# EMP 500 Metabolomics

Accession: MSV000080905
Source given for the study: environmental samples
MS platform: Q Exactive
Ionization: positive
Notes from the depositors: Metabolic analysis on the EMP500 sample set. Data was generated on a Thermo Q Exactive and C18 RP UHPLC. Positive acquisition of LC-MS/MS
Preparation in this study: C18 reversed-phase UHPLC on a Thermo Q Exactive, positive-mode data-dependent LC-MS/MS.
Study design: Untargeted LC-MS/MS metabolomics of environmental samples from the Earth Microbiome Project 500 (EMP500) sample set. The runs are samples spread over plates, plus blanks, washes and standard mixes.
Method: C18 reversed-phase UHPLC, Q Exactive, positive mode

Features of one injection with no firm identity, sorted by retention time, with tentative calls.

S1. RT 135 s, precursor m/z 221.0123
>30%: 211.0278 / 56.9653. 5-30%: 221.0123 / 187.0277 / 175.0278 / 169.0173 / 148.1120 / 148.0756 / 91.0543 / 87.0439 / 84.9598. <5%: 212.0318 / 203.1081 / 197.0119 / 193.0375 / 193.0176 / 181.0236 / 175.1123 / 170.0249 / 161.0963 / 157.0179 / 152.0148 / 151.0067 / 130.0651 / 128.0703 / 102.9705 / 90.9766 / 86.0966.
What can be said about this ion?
Reads as calcium adduct ion (CaC9H9O4+). (p = 0.71)

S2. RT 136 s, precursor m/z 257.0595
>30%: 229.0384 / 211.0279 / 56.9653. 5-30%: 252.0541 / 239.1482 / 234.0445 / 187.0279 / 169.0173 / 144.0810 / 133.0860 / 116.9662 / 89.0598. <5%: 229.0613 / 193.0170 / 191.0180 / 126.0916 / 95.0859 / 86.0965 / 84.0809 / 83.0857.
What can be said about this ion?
Fragments with one fitting formula: 89.0598 C4H9O2+. No formula scored well. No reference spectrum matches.

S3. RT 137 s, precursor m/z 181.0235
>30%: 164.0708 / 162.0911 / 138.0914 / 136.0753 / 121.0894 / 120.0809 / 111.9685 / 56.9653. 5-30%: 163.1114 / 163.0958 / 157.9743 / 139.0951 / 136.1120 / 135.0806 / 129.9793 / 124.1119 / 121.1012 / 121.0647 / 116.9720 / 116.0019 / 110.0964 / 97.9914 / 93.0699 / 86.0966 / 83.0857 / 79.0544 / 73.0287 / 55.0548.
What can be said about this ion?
Fragments with one fitting formula: 73.0287 C3H5O2+. No formula scored well. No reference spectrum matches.

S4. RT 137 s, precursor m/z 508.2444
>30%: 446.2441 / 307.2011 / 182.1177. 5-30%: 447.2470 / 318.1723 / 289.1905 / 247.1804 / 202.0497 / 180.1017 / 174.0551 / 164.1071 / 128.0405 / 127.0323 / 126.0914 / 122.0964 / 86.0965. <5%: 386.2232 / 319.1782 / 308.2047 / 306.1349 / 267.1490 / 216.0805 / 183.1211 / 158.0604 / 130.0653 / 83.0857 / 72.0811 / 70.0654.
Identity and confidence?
Fragments with one fitting formula: 122.0964 C8H12N+, 86.0965 C5H12N+. No formula scored well. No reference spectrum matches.

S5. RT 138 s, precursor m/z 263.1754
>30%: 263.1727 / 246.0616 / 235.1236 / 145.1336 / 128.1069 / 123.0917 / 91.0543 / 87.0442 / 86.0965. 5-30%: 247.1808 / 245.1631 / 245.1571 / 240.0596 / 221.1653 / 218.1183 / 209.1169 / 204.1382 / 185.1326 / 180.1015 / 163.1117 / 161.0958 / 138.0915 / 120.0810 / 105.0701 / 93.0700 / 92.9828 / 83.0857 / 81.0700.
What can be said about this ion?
Neutral losses: C2H2O to 221.1653, C2H7N to 218.1183. Fragments with one fitting formula: 123.0917 C7H11N2+, 120.0810 C8H10N+, 105.0701 C8H9+, 93.0700 C7H9+, 91.0543 C7H7+, 87.0442 C4H7O2+, 86.0965 C5H12N+, 83.0857 C6H11+, 81.0700 C6H9+. No formula scored well. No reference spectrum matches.

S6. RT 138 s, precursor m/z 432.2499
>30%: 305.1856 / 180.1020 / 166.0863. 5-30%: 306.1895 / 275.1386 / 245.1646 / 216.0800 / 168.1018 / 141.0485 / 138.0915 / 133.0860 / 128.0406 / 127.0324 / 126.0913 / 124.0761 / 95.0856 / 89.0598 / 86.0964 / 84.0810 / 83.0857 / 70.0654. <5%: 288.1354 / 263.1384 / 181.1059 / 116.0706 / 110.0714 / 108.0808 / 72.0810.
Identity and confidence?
Fragments with one fitting formula: 138.0915 C8H12NO+, 124.0761 C7H10NO+, 95.0856 C7H11+, 89.0598 C4H9O2+, 86.0964 C5H12N+, 84.0810 C5H10N+, 83.0857 C6H11+, 70.0654 C4H8N+. No formula scored well. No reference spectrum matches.

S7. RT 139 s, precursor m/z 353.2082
>30%: 196.0969 [C10H14NO3+]. 5-30%: 353.2040 [C18H29N2O5+ precursor] / 335.1958 [C18H27N2O4+] / 309.1799 [C16H25N2O4+] / 291.1700 [C16H23N2O3+] / 184.0966 [C9H14NO3+] / 170.1177 [C9H16NO2+] / 166.0863 [C9H12NO2+] / 164.0703 [C9H10NO2+] / 140.0705 [C7H10NO2+] / 138.0914 [C8H12NO+] / 136.0755 [C8H10NO+] / 126.0914 [C7H12NO+] / 86.0965 [C5H12N+] / 83.0856 [C6H11+] / 55.0548 [C4H7+]. <5%: 213.1390 / 210.1121 [C11H16NO3+] / 209.1290 / 207.1129 / 197.1001 / 180.1023 / 128.0404 / 127.0326 / 124.0755 / 95.0857 / 87.0441 / 84.0807 [C5H10N+].
What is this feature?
Ion C18H29N2O5+, likely [M+H]+ of C18H28N2O5; structure open. (p = 0.76)

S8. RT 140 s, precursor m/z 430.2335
>30%: 287.1386 [C16H19N2O3+]. 5-30%: 386.2440 [C22H32N3O3+] / 288.1419 / 261.1595 [C15H21N2O2+] / 218.1177 [C13H16NO2+]. <5%: 430.2340 [C23H32N3O5+ precursor] / 398.2073 / 380.1968 / 262.1626 / 260.1519 / 228.1257 / 180.1019 / 126.0913 [C7H12NO+] / 86.0965 / 83.0857 [C6H11+].
What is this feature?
Best ion formula, uncertain: C23H32N3O5+. (p = 0.62)

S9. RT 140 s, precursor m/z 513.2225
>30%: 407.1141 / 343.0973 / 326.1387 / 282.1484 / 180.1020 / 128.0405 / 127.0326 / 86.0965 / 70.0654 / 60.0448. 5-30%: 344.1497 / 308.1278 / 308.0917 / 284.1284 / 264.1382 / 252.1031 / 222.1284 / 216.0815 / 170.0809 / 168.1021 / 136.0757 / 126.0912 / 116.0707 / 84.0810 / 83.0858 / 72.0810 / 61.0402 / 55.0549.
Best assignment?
Fragments with one fitting formula: 116.0707 C5H10NO2+, 86.0965 C5H12N+, 84.0810 C5H10N+, 83.0858 C6H11+, 72.0810 C4H10N+, 70.0654 C4H8N+, 60.0448 C2H6NO+, 55.0549 C4H7+. No formula scored well. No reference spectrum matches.

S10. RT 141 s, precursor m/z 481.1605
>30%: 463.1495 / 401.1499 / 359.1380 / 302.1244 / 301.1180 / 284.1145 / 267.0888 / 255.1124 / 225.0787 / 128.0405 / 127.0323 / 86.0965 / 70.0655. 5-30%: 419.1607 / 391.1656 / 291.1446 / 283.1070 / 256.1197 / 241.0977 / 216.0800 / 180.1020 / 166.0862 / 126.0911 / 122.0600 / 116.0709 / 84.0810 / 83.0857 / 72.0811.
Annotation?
Neutral losses: H2O to 463.1495. Fragments with one fitting formula: 116.0709 C5H10NO2+, 86.0965 C5H12N+, 84.0810 C5H10N+, 83.0857 C6H11+, 72.0811 C4H10N+, 70.0655 C4H8N+. Candidate ion formulas, none certain: C26H29N2O3S2+ (100% of fragment height); C17H29N4O10S+ (100% of fragment height). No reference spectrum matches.

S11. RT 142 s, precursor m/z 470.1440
>30%: 407.1125 [C23H19O7+] / 343.0964 [C22H15O4+]. 5-30%: 408.1159 / 361.1071 [C22H17O5+] / 344.0998. <5%: 470.1443 [C24H24NO9+ precursor] / 389.1018 [C23H17O6+] / 362.1098 / 315.1005.
Which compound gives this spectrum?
Ion C24H24NO9+, likely [M+NH4]+ of C24H20O9; structure open. (p = 0.78).
Ranked candidates for C24H20O9 [M+NH4]+: 24% O=C(O)Cc1ccc(O)c(-c2cc(CC(=O)O)cc(-c3cc(CC(=O)O)ccc3O)c2O)c1; 76% other

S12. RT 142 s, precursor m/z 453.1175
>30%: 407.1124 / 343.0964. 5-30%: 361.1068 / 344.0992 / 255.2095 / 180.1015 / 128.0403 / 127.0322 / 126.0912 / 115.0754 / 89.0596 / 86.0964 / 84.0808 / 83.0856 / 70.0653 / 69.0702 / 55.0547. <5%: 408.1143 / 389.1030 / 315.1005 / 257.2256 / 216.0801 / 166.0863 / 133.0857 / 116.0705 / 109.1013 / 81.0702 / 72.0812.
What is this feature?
Neutral losses: CH2O2 to 407.1124. Fragments with one fitting formula: 89.0596 C4H9O2+, 86.0964 C5H12N+, 84.0808 C5H10N+, 83.0856 C6H11+, 70.0653 C4H8N+, 69.0702 C5H9+, 55.0547 C4H7+. Candidate ion formulas, none certain: C16H25N2O11S+ (93% of fragment height). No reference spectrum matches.

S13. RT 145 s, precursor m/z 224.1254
>30%: 224.1258 [C10H19NNaO3+ precursor] / 73.0286 [C3H5O2+]. 5-30%: 207.1020 / 200.9717 / 179.1058 / 177.9560 / 164.0701 / 162.0914 / 159.9689 / 155.9746 / 141.9584 / 137.0598 [C8H9O2+] / 133.0858 [C6H13O3+] / 132.9587 / 119.0855 [C9H11+] / 113.9636 / 89.0596 [C4H9O2+]. <5%: 206.0806 / 205.1225 / 177.1276 / 174.9928 / 163.1117 / 161.0958 / 159.1170 / 156.9832 / 131.9740 / 86.0964 [C5H12N+] / 74.0320.
Which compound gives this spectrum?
Best ion formula, uncertain: C10H19NNaO3+. Another ion of the same compound would help confirm this. (p = 0.60)

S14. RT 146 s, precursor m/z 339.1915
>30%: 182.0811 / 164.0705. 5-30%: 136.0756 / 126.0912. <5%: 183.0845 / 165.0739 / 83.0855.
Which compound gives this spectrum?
Best ion formula, uncertain: C20H28NaO3+. Another ion of the same compound would help confirm this. Some main peaks are unassigned, so the spectrum may be mixed.

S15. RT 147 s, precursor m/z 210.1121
>30%: 210.1124 [C11H16NO3+ precursor]. 5-30%: 175.0962 / 168.0767 / 136.0759 [C8H10NO+] / 126.0916 [C7H12NO+] / 87.0441 [C4H7O2+]. <5%: 195.0882 / 192.1015 [C11H14NO2+] / 163.1118 / 150.0910 [C9H12NO+] / 150.0657 / 149.0959 [C10H13O+] / 149.0598 [C9H9O2+] / 145.1012 / 133.1013 [C10H13+] / 121.1012 [C9H13+] / 107.0854 [C8H11+] / 107.0491 [C7H7O+] / 105.0698 [C8H9+] / 105.0333 [C7H5O+] / 95.0853 [C7H11+] / 93.0696 [C7H9+] / 86.0965 [C5H12N+] / 84.9598 / 83.0855 [C6H11+] / 81.0699 [C6H9+] / 56.9652 / 55.0547 [C4H7+].
What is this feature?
Best ion formula, uncertain: C11H16NO3+. (p = 0.85)
